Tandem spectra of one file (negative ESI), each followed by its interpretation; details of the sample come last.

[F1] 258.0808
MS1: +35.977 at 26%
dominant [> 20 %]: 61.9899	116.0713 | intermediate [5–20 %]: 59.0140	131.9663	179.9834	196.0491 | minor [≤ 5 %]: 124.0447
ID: Low-mass fragments fit 116.0713 C5H10NO2-, 59.0140 C2H3O2-. Observed at 4.9 min. Energy setting: 30.

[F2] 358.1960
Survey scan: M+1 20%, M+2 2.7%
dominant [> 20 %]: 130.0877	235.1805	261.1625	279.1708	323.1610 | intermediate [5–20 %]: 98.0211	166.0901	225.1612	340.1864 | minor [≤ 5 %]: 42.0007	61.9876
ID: C16H28N3O6-; most likely C16H29N3O6 as [M-H]-. No structure assigned. A better scan would help confirm this. Confidence 0.92. Observed at 4.9 min. Energy setting: 30.
Possible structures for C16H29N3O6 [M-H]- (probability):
  Asp-Ile-Leu, CCC(C)C(NC(=O)C(N)CC(=O)O)C(=O)NC(CC(C)C)C(=O)O 0.04
  Asp-Ile-Ile, CCC(C)C(NC(=O)C(NC(=O)C(N)CC(=O)O)C(C)CC)C(=O)O 0.04
  Asp-Leu-Leu, CC(C)CC(NC(=O)C(CC(C)C)NC(=O)C(N)CC(=O)O)C(=O)O 0.03
  Asp-Leu-Ile, CCC(C)C(NC(=O)C(CC(C)C)NC(=O)C(N)CC(=O)O)C(=O)O 0.03
  something else 0.86
Peak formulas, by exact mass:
  m/z 340.1864 C16H26N3O5- (loss of H2O)
  m/z 323.1610 C16H23N2O5- (loss of H2O + NH3)
  m/z 279.1708 C15H23N2O3- (loss of CH5NO3)
  m/z 261.1625 C15H21N2O2- (loss of CH7NO4)
  m/z 235.1805 C14H23N2O-
  m/z 225.1612 C12H21N2O2-
  m/z 130.0877 C6H12NO2-

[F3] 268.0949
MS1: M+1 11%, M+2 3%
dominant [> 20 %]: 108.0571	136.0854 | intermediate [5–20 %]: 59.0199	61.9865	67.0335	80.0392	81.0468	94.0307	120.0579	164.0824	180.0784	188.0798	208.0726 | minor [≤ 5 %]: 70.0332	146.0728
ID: Best ion formula, uncertain: C10H19ClNO5-. This ion alone may not settle the call. Much of the strong signal is not assigned to this ion. Observed at 4.9 min. Energy setting: 30.

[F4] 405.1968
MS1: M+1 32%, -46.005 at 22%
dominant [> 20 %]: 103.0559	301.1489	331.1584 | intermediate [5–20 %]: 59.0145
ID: Best ion formula, uncertain: C16H29N4O8-. This ion alone may not settle the call. Confidence 0.58. Observed at 5.0 min. Energy setting: 30.
Peak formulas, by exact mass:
  m/z 331.1584 C13H23N4O6- (loss of C3H6O2)
  m/z 103.0559 C8H7-
  m/z 59.0145 C2H3O2-

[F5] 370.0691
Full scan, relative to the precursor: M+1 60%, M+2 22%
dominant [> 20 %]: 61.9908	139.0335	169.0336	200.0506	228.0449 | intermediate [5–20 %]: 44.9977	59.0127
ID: Low-mass fragments fit 59.0127 C2H3O2-. Observed at 5.0 min. Energy setting: 30.

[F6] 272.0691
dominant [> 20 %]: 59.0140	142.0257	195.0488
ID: C10H14N3O4S-; most likely C10H15N3O4S as [M-H]-. No structure assigned. A better scan would help confirm this. Confidence 0.81. Observed at 5.0 min. Energy setting: 30.
Peak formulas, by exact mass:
  m/z 142.0257 C4H4N3O3-
  m/z 59.0140 C2H3O2-

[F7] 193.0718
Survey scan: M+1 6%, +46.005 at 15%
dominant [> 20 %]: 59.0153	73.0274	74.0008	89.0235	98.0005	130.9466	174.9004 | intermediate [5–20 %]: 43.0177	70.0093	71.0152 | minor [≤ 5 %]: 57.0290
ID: C7H13O6-; most likely C7H14O6 as [M-H]-. No structure assigned. Confidence 0.82. Observed at 5.0 min. Energy setting: 30.
Peak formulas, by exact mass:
  m/z 89.0235 C3H5O3-
  m/z 71.0152 C3H3O2-
  m/z 59.0153 C2H3O2-
  m/z 43.0177 C2H3O-

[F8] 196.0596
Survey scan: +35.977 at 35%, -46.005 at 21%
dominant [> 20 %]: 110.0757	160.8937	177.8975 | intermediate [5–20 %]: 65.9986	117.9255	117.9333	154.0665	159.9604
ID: The ion is C9H10NO4-. A better scan would help confirm this. Much of the strong signal is not assigned to this ion. Observed at 5.0 min. Energy setting: 30.

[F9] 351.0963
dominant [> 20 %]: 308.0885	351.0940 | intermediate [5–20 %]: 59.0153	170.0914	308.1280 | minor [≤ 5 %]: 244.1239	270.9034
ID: Precursor loses HNCO to 308.0885. Low-mass fragments fit 59.0153 C2H3O2-. Observed at 5.0 min. Energy setting: 30.

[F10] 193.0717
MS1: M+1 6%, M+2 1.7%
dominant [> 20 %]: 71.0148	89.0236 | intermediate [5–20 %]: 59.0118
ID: C7H13O6-; most likely C7H14O6 as [M-H]-. No structure assigned. Confidence 0.91. Observed at 5.0 min. Energy setting: 30.
Possible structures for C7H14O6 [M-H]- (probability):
  2-(hydroxymethyl)-6-methyloxane-2,3,4,5-tetrol, CC1OC(O)(CO)C(O)C(O)C1O 0.16
  2-(hydroxymethyl)-5-(methoxymethyl)oxolane-2,3,4-triol, COCC1OC(O)(CO)C(O)C1O 0.07
  7-deoxy-sedoheptulose, CC(O)C1OC(O)(CO)C(O)C1O 0.06
  something else 0.71
Peak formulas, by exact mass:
  m/z 89.0236 C3H5O3-
  m/z 71.0148 C3H3O2-

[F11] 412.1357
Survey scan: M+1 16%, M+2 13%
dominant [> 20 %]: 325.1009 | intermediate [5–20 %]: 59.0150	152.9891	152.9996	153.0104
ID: Tentative formulas, best first: C18H26N3O4S2- (100% of fragment height); C15H27NO10P- (100% of fragment height). Low-mass fragments fit 59.0150 C2H3O2-. Observed at 5.0 min. Energy setting: 30.

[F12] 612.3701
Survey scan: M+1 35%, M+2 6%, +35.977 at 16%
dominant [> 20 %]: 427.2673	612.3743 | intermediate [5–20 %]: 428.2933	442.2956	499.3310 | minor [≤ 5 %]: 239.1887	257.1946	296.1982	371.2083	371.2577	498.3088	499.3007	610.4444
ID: Tentative formulas, best first: C39H50NO5- (89% of fragment height). Observed at 5.0 min. Energy setting: 30.

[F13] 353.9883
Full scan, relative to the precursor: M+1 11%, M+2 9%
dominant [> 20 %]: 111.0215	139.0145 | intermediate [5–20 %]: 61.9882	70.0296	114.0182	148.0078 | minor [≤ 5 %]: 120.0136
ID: Tentative formulas, best first: C8H10N3O9P2- (100% of fragment height). The first would be C8H11N3O9P2 as [M-H]-. If C8H10N3O9P2-: main product ions: 139.0145 C5H3N2O3-, 114.0182 C4H4NO3-, 70.0296 C3H4NO-. Observed at 5.1 min. Energy setting: 30.

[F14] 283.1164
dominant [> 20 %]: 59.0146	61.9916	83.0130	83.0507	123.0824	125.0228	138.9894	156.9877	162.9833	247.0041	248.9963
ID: Best ion formula, uncertain: C14H19O6-. A better scan would help confirm this. The spectrum may be mixed. Observed at 5.1 min. Energy setting: 30.

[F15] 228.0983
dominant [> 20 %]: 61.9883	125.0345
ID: Best ion formula, uncertain: C9H14N3O4-. This ion alone may not settle the call. Confidence 0.81. The spectrum may be mixed. Observed at 5.1 min. Energy setting: 30.
Peak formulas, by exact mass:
  m/z 125.0345 C5H5N2O2-

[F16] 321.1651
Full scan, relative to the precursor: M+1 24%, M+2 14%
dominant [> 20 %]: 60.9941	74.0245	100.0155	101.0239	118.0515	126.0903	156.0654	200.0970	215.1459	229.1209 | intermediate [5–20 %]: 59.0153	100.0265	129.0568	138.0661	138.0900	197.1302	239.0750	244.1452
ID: Low-mass fragments fit 74.0245 C2H4NO2-, 59.0153 C2H3O2-. Commonly read as 74.0245 (glycinate), though other structures fit. Observed at 5.1 min. Energy setting: 30.

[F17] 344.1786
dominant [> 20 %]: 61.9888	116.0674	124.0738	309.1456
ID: The ion is C15H26N3O6-. A better scan would help confirm this. Confidence 0.94. The spectrum may be mixed. Observed at 5.2 min. Energy setting: 30.
Peak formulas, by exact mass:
  m/z 309.1456 C15H21N2O5- (loss of H2O + NH3)

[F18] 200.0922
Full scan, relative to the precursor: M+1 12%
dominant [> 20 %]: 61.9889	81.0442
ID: Best ion formula, uncertain: C9H14NO4-. A better scan would help confirm this. Observed at 5.2 min. Energy setting: 30.

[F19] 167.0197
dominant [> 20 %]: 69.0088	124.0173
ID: [M-H]- of C5H4N4O3, probably Uric acid, O=c1[nH]c(=O)c2[nH]c(O)nc2[nH]1. A better scan would help confirm this. Confidence 0.71. Observed at 5.2 min. Energy setting: 30.
Possible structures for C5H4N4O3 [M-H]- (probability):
  Uric acid, O=c1[nH]c(=O)c2[nH]c(O)nc2[nH]1 0.71
  2-(1,2,4-oxadiazol-5-yl)imidazolidine-4,5-dione, O=C1NC(c2ncno2)NC1=O 0.04
  something else 0.25
Peak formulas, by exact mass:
  m/z 69.0088 C2HN2O- (loss of C3H2N2O2)

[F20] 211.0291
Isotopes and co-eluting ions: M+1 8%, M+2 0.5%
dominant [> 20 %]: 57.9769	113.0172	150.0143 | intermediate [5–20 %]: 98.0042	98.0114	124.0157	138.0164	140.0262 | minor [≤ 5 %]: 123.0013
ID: C7H7N4O2S-; most likely C7H8N4O2S as [M-H]-. No structure assigned. Confidence 0.85. Observed at 5.2 min. Energy setting: 30.
Peak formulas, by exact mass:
  m/z 150.0143 C6H4N3S- (loss of CH3NO2)
  m/z 124.0157 C4H2N3O2- (loss of C3H5NS)
  m/z 123.0013 C5H3N2S- (loss of C2H4N2O2)
  m/z 113.0172 C4H5N2S- (loss of C3H2N2O2)
  m/z 57.9769 CNS-

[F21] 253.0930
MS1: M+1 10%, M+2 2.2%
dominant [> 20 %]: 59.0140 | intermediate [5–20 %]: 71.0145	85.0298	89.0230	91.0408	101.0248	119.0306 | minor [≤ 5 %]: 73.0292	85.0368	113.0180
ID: C9H17O8-; most likely C9H18O8 as [M-H]-. No structure assigned. Confidence 0.82. Observed at 5.2 min. Energy setting: 30.
Possible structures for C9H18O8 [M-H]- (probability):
  OCC(O)COC1OC(CO)C(O)C(O)C1O 0.31
  2-(alpha-galactosyl)glycerol, OCC(CO)OC1OC(CO)C(O)C(O)C1O 0.26
  monogalactosylglycerol, OCC1OC(C(O)(CO)CO)C(O)C(O)C1O 0.06
  OCC(O)C(O)C(O)C1OC(CO)C(O)C1O 0.03
  something else 0.34
Peak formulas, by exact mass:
  m/z 101.0248 C4H5O3-
  m/z 91.0408 C3H7O3-
  m/z 89.0230 C3H5O3-
  m/z 85.0298 C4H5O2-
  m/z 71.0145 C3H3O2-
  m/z 59.0140 C2H3O2-

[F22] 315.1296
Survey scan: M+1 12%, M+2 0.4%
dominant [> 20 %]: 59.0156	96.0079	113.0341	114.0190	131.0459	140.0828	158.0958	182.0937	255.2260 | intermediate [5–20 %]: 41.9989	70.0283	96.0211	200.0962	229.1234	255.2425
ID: Best ion formula, uncertain: C12H19N4O6-. Confidence 0.69. Observed at 5.2 min. Energy setting: 30.
Peak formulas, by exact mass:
  m/z 182.0937 C8H12N3O2-
  m/z 158.0958 C11H12N-
  m/z 140.0828 C6H10N3O-
  m/z 131.0459 C4H7N2O3-
  m/z 114.0190 C4H4NO3-
  m/z 113.0341 C4H5N2O2-
  m/z 96.0211 C3H2N3O-
  m/z 96.0079 C4H2NO2-
  m/z 41.9989 CNO-

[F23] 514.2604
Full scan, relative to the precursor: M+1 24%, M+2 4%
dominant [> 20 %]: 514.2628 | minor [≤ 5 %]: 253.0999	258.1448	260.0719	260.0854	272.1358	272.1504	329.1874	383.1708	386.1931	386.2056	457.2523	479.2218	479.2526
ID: Tentative formulas, best first: C25H41NO8P- (95% of fragment height). Precursor loses H2O + NH3 to 479.2218. Observed at 5.2 min. Energy setting: 30.

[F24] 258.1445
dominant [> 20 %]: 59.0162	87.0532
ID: Best ion formula, uncertain: C11H20N3O4-. A better scan would help confirm this. Much of the strong signal is not assigned to this ion. Observed at 5.2 min. Energy setting: 30.

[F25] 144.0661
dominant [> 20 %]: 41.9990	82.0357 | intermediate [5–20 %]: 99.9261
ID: C6H10NO3-; most likely C6H11NO3 as [M-H]-. No structure assigned. Much of the strong signal is not assigned to this ion. Observed at 5.2 min. Energy setting: 30.

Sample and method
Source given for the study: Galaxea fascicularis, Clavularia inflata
Mass spectrometer: ABI Sciex 6600 TripleTOF
Preparation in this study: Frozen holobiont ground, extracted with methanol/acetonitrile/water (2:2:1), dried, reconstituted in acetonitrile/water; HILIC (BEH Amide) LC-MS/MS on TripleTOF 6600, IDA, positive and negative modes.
Time: 72 h
Material: whole coral holobiont
Treatment: control (27 °C)
Method: HILIC, negative mode
Title: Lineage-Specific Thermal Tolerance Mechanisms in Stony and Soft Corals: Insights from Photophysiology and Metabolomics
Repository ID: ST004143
